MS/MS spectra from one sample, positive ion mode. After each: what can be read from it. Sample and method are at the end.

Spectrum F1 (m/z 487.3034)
strong (>30%): 443.314 [C26H44NaO4+ (loss of CO2)] 487.306 [C27H44NaO6+ precursor]
medium (5-30%): 85.029 [C4H5O2+] 107.086 [C8H11+] 222.094 85.865 61.986
-> C27H44NaO6+; most likely C27H44O6 as [M+Na]+. No structure assigned. This scan alone may not settle the call. (p = 0.87). Retention 315 s.

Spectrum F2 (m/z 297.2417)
strong (>30%): 279.232 [C18H31O2+ (loss of H2O)] 81.070 [C6H9+] 95.085 [C7H11+] 109.101 [C8H13+] 67.055 [C5H7+] 261.221 [C18H29O+ (loss of 2 H2O)] 121.101 [C9H13+]
medium (5-30%): 69.070 [C5H9+] 135.116 [C10H15+] 123.117 [C9H15+]
-> Tentatively the lipid FA 18:1;O2 (C18H34O4, [M+H-H2O]+). (p = 0.55). Retention 302 s.

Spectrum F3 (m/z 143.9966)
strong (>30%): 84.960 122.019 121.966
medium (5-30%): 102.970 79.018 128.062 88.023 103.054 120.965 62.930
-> Likely inorganic or metal-containing ion. (p = 0.80). Retention 311 s.

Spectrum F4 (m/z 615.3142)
strong (>30%): 313.152 202.084 [C10H13NNaO2+]
medium (5-30%): 325.151 149.096 [C10H13O+] 146.057 [C7H9NNaO+] 609.793 501.403 194.219
-> [M+Na]+ of C33H44N4O6, probably Urobilinogen, CCC1=C(C)C(Cc2[nH]c(Cc3[nH]c(CC4NC(=O)C(C)=C4CC)c(C)c3CCC(=O)O)c(CCC(=O)O)c2C)NC1=O. Class: Tetrapyrroles and derivatives. (p = 0.72). Retention 305 s.
Ranked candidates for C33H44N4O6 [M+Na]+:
- Urobilinogen, CCC1=C(C)C(Cc2[nH]c(Cc3[nH]c(CC4NC(=O)C(C)=C4CC)c(C)c3CCC(=O)O)c(CCC(=O)O)c2C)NC1=O, p=0.72
- CCC1=C(C)C(Cc2[nH]c(Cc3[nH]c(CC4NC(=O)C(CC)=C4C)c(C)c3CCC(=O)O)c(CCC(=O)O)c2C)NC1=O, p=0.08
- other, p=0.20

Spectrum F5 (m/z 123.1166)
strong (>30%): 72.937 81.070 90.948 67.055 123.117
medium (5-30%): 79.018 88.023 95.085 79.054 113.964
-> Ion formula C9H15+; adduct and structure open. Retention 320 s.

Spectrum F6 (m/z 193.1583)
strong (>30%): 193.158 [C13H21O+ precursor] 175.148 [C13H19+ (loss of H2O)] 95.086 [C7H11+ (loss of C6H10O)] 135.044 133.101 [C10H13+ (loss of C3H8O)]
medium (5-30%): 119.086 [C9H11+ (loss of C4H10O)] 81.070 [C6H9+] 147.116 [C11H15+ (loss of C2H6O)] 107.085 [C8H11+ (loss of C5H10O)] 135.117 [C10H15+ (loss of C3H6O)]
-> C13H21O+; most likely C13H20O as [M+H]+. No structure assigned. (p = 0.81). Retention 309 s.

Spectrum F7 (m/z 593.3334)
strong (>30%): 180.102 [C10H14NO2+] 303.170 [C17H23N2O3+]
medium (5-30%): 124.076 [C7H10NO+]
-> [M+H]+ of C33H44N4O6; best candidate, uncertain: Urobilinogen, CCC1=C(C)C(Cc2[nH]c(Cc3[nH]c(CC4NC(=O)C(C)=C4CC)c(C)c3CCC(=O)O)c(CCC(=O)O)c2C)NC1=O. (p = 0.70). Retention 303 s.
Ranked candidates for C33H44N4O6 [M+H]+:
- Urobilinogen, CCC1=C(C)C(Cc2[nH]c(Cc3[nH]c(CC4NC(=O)C(C)=C4CC)c(C)c3CCC(=O)O)c(CCC(=O)O)c2C)NC1=O, p=0.70
- CCC1=C(C)C(Cc2[nH]c(Cc3[nH]c(CC4NC(=O)C(CC)=C4C)c(C)c3CCC(=O)O)c(CCC(=O)O)c2C)NC1=O, p=0.06
- other, p=0.24

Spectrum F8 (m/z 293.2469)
strong (>30%): 81.070 [C6H9+] 95.086 [C7H11+] 67.055 [C5H7+] 109.101 [C8H13+]
medium (5-30%): 123.117 [C9H15+] 107.086 [C8H11+] 137.096 [C9H13O+] 121.101 [C9H13+] 135.117 [C10H15+] 147.117 [C11H15+]
-> Tentatively the lipid FA 18:3 methyl ester (C19H32O2, [M+H]+). (p = 0.82). Retention 323 s.

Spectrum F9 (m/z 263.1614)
strong (>30%): 95.085 [C7H11+] 81.070 [C6H9+] 109.101 [C8H13+] 263.162 [C14H24NaO3+ precursor] 245.226 121.101 [C9H13+] 67.055 [C5H7+]
medium (5-30%): 135.117 [C10H15+] 107.085 [C8H11+] 93.070 [C7H9+]
-> Best ion formula, uncertain: C14H24NaO3+. (p = 0.72). Retention 307 s.

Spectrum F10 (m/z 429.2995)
strong (>30%): 411.287 429.299 [C27H41O4+ precursor]
medium (5-30%): 95.086 [C7H11+] 107.086 [C8H11+] 253.194 [C19H25+] 145.101 [C11H13+] 199.148 [C15H19+] 147.117 [C11H15+] 159.117 [C12H15+] 367.299 [C26H39O+ (loss of CH2O3)]
-> Ion formula C27H41O4+; adduct and structure open. (p = 1.00). Retention 316 s.

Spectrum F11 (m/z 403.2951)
strong (>30%): 403.296 [C24H39N2O3+ precursor] 114.091 [C6H12NO+]
medium (5-30%): 131.118 [C6H15N2O+] 175.075 [C11H11O2+] 273.184 [C18H25O2+] 344.259 [C22H34NO2+ (loss of C2H5NO)] 147.080 [C10H11O+] 81.070 [C6H9+] 67.055 [C5H7+] 163.076 [C10H11O2+]
-> Best ion formula, uncertain: C24H39N2O3+. (p = 0.52). Retention 321 s.

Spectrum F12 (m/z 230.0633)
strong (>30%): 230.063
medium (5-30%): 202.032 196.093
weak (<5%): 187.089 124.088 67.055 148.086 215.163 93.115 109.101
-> Best ion formula, uncertain: C13H12NOS+. This scan alone may not settle the call. Retention 314 s.

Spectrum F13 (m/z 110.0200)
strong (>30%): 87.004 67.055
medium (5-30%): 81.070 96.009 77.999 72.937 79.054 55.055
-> Probably not a sample metabolite as such: magnesium adduct ion, MgC2H4N3O+. This scan alone may not settle the call. (p = 0.90). Retention 300 s.

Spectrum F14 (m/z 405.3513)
strong (>30%): 405.351 [C30H45+ precursor] 109.101 [C8H13+]
medium (5-30%): 95.085 [C7H11+] 321.241 119.086 [C9H11+] 201.164 [C15H21+] 203.180 [C15H23+] 121.101 [C9H13+] 81.070 [C6H9+] 173.133 [C13H17+]
-> Best ion formula, uncertain: C30H45+. (p = 0.80). Retention 317 s.

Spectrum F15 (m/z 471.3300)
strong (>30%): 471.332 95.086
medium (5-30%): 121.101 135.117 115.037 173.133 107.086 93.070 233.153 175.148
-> Formula candidates: C26H47O7+ (86% of fragment height); C24H48NaO7+ (93% of fragment height). Small ions: 173.133 C13H17+, 135.117 C10H15+, 121.101 C9H13+, 107.086 C8H11+, 95.086 C7H11+, 93.070 C7H9+. Retention 322 s.

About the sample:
Sample origin: Mus musculus
Instrument: Q Exactive
Preparation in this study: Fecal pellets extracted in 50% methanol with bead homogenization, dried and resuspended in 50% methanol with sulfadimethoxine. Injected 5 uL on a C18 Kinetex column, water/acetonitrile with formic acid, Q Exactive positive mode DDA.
Sample metadata: method: C18 reverse phase, positive mode, Q Exactive; setting: chronic disruption of rhythms; material: feces; latitude and longitude as deposited: 40.10 N, 107.25 W; social defeat: SD; treatment: heat-killed Mycobacterium vaccae immunization (vs vehicle); strain: C57BL/6N; time: day -1
Study: ONR Primary - Stool
